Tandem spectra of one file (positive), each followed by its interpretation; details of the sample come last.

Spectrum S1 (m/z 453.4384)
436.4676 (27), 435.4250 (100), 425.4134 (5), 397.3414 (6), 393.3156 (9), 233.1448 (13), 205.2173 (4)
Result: The ion is C28H57N2O2+. This scan alone may not settle the call. tR 30.8 min.

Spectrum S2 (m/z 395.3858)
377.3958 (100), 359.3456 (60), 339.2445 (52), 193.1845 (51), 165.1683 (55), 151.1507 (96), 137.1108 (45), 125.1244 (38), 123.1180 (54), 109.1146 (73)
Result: The ion is C26H51O2+. This scan alone may not settle the call. Some main peaks are unassigned, so the spectrum may be mixed. tR 31.3 min.

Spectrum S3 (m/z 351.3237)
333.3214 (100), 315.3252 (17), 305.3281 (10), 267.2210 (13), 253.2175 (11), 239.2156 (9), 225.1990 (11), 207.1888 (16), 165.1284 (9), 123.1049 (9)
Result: Ion formula probably C23H43O2+. This scan alone may not settle the call. Some main peaks are unassigned, so the spectrum may be mixed. tR 32.1 min.

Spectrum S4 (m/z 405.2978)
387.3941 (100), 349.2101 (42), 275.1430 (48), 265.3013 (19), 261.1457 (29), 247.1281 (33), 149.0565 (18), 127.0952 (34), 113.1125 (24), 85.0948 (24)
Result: The ion is C25H41O4+. This scan alone may not settle the call. Some main peaks are unassigned, so the spectrum may be mixed. tR 32.7 min.

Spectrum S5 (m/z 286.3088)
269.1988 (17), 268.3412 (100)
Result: The ion is C18H40NO+. This scan alone may not settle the call. tR 31.9 min.

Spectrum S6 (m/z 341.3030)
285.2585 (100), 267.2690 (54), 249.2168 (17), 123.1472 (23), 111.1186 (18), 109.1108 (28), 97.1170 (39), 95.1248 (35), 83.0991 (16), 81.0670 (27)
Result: The ion is C21H41O3+. This scan alone may not settle the call. tR 31.6 min.

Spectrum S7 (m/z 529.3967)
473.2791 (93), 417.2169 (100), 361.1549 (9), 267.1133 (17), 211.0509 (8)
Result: The ion is C32H53N2O4+. Another ion of the same compound would help confirm this. Some main peaks are unassigned, so the spectrum may be mixed. tR 31.5 min.

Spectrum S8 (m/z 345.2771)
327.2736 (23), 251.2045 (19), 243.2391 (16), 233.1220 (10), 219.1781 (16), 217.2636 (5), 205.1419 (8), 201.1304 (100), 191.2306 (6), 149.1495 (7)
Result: The ion is C23H37O2+. This scan alone may not settle the call. tR 31.3 min.

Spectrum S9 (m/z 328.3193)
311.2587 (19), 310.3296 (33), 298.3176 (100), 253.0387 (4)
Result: The ion is C20H42NO2+. tR 32.3 min.

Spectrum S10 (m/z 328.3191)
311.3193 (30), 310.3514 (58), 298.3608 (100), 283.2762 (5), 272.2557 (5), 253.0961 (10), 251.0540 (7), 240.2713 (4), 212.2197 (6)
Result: Ion formula probably C20H42NO2+. tR 31.1 min.

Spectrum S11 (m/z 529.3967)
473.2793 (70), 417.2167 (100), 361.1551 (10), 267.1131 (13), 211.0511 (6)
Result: The ion is C32H53N2O4+. Another ion of the same compound would help confirm this. Some main peaks are unassigned, so the spectrum may be mixed. tR 32.6 min.

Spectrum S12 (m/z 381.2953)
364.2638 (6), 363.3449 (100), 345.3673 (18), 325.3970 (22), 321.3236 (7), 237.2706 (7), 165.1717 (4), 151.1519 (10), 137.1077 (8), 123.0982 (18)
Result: Ion formula probably C21H42NaO4+. This scan alone may not settle the call. tR 31.6 min.

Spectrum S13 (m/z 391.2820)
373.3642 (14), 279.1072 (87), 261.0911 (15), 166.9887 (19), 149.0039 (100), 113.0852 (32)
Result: Ion formula probably C24H39O4+. This scan alone may not settle the call. Some main peaks are unassigned, so the spectrum may be mixed. tR 32.0 min.

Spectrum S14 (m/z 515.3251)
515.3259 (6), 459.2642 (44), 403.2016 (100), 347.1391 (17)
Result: Ion C31H48O4P+, likely [M+H]+ of C31H47O4P; structure open. tR 31.2 min.
Fragment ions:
515.3259 = C31H48O4P+ precursor
459.2642 = C27H40O4P+ loss of C4H8
403.2016 = C23H32O4P+ loss of C8H16
347.1391 = C19H24O4P+ loss of C12H24

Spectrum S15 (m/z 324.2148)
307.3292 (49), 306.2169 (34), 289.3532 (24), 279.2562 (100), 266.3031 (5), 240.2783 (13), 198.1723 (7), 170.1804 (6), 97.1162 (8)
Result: Ion formula probably C18H30NO4+. Some main peaks are unassigned, so the spectrum may be mixed. tR 31.9 min.

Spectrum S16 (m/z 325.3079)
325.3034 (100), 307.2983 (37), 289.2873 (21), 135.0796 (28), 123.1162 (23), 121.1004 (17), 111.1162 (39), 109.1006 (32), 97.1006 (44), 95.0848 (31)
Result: Ion C21H41O2+, likely [M+H]+ of C21H40O2; structure open. Likely class: Fatty Acyls. tR 30.8 min.
Fragment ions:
307.2983 = C21H39O+ loss of H2O
289.2873 = C21H37+ loss of 2 H2O
123.1162 = C9H15+
121.1004 = C9H13+
111.1162 = C8H15+
109.1006 = C8H13+
97.1006 = C7H13+
95.0848 = C7H11+

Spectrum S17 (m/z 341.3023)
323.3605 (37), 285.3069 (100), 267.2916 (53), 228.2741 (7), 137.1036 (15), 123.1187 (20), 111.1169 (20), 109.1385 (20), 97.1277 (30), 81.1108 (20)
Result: Ion formula probably C21H41O3+. This scan alone may not settle the call. tR 30.5 min.

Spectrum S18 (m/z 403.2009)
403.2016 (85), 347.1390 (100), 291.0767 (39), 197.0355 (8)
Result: Ion formula probably C23H32O4P+. tR 32.7 min.
Fragment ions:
403.2016 = C23H32O4P+ precursor
347.1390 = C19H24O4P+ loss of C4H8
291.0767 = C15H16O4P+ loss of C8H16
197.0355 = C9H10O3P+
Candidates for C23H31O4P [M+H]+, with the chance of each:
Cc1cc2c(c(C(C)(C)C)c1)OP(=O)(O)Oc1c(cc(C)cc1C(C)(C)C)C2 (0.24)
something else (0.76)

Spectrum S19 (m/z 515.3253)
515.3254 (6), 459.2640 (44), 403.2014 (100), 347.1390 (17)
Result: Ion C31H48O4P+, likely [M+H]+ of C31H47O4P; structure open. tR 32.3 min.
Fragment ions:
515.3254 = C31H48O4P+ precursor
459.2640 = C27H40O4P+ loss of C4H8
403.2014 = C23H32O4P+ loss of C8H16
347.1390 = C19H24O4P+ loss of C12H24

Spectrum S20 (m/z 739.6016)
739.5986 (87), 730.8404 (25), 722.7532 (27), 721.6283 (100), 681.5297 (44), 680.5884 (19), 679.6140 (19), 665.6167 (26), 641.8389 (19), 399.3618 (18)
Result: Ion formula probably C42H84NaO8+. Another ion of the same compound would help confirm this. Some main peaks are unassigned, so the spectrum may be mixed. tR 31.8 min.

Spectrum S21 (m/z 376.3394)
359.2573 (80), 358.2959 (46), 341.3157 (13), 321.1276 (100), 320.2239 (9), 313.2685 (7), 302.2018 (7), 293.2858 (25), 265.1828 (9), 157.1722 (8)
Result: Ion formula probably C21H46NO4+. Another ion of the same compound would help confirm this. tR 31.0 min.

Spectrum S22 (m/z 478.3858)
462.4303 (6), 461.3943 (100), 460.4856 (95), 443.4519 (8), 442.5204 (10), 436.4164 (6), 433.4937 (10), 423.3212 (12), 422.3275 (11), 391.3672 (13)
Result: Ion formula probably C29H52NO4+. This scan alone may not settle the call. Some main peaks are unassigned, so the spectrum may be mixed. tR 30.5 min.

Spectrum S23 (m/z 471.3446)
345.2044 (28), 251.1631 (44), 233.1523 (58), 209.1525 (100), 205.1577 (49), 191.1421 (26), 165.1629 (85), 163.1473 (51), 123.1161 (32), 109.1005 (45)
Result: Ion C30H47O4+, likely [M+H]+ of C30H46O4; structure open. tR 32.8 min.
Fragment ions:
345.2044 = C21H29O4+ loss of C9H18
251.1631 = C15H23O3+
233.1523 = C15H21O2+
209.1525 = C13H21O2+
205.1577 = C14H21O+
191.1421 = C13H19O+
165.1629 = C12H21+
163.1473 = C12H19+
123.1161 = C9H15+
109.1005 = C8H13+

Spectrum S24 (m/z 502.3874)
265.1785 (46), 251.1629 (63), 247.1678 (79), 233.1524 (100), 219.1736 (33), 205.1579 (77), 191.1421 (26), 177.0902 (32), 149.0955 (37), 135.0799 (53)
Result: Tentative formulas, best first: C31H52NO4+ (score 0.65, explains 96%). Assuming C31H52NO4+: peaks explained: 265.1785 C16H25O3+, 251.1629 C15H23O3+, 247.1678 C16H23O2+, 233.1524 C15H21O2+, 219.1736 C15H23O+, 205.1579 C14H21O+, 191.1421 C13H19O+, 177.0902 C11H13O2+, 149.0955 C10H13O+, 135.0799 C9H11O+. tR 32.5 min.

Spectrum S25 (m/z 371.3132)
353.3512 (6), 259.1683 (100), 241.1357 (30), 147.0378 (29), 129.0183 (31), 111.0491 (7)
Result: The ion is C22H43O4+. This scan alone may not settle the call. Some main peaks are unassigned, so the spectrum may be mixed. tR 31.6 min.

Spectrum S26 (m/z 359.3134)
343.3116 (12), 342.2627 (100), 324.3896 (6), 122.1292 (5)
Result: Ion formula probably C21H43O4+. This scan alone may not settle the call. tR 31.8 min.

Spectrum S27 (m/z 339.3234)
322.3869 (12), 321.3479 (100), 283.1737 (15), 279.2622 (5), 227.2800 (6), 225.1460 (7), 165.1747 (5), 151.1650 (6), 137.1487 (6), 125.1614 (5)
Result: Ion formula probably C22H43O2+. This scan alone may not settle the call. Some main peaks are unassigned, so the spectrum may be mixed. tR 31.5 min.

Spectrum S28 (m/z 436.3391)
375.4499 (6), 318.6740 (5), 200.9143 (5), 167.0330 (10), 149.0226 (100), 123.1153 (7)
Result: Ion C26H46NO4+, likely [M+NH4]+ of C26H42O4; structure open. Likely class: Benzene and substituted derivatives. tR 30.5 min.
Fragment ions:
167.0330 = C8H7O4+
149.0226 = C8H5O3+
123.1153 = C9H15+
Candidates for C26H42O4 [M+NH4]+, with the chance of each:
Dinonyl phthalate, CCCCCCCCCOC(=O)c1ccccc1C(=O)OCCCCCCCCC (0.10)
dinonan-2-yl benzene-1,3-dicarboxylate, CCCCCCCC(C)OC(=O)c1cccc(C(=O)OC(C)CCCCCCC)c1 (0.03)
Di(2,6-dimethyl-4-heptyl) phthalate, CC(C)CC(CC(C)C)OC(=O)c1ccccc1C(=O)OC(CC(C)C)CC(C)C (0.03)
something else (0.84)

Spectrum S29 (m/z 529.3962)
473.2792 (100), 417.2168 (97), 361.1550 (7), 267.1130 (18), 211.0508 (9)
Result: Ion formula probably C32H53N2O4+. Another ion of the same compound would help confirm this. Some main peaks are unassigned, so the spectrum may be mixed. tR 30.5 min.

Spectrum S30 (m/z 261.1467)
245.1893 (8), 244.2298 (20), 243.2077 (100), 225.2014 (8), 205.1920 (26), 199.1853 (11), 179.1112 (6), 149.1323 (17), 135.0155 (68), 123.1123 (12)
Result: Ion formula probably C16H21O3+. This scan alone may not settle the call. Some main peaks are unassigned, so the spectrum may be mixed. tR 30.7 min.

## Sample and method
Species: Homo sapiens
MS platform: LTQ Orbitrap Velos
Preparation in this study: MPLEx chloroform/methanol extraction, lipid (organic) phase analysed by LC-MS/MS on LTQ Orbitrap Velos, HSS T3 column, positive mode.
Extract: MPLEx chloroform phase (lipids)
Time: 48 h
Method: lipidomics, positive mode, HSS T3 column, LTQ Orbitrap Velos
Treatment: icMERS-CoV infection
Material: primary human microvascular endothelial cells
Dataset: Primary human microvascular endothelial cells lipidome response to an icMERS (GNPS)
Keywords: omics, lipidomics, MERS-CoV
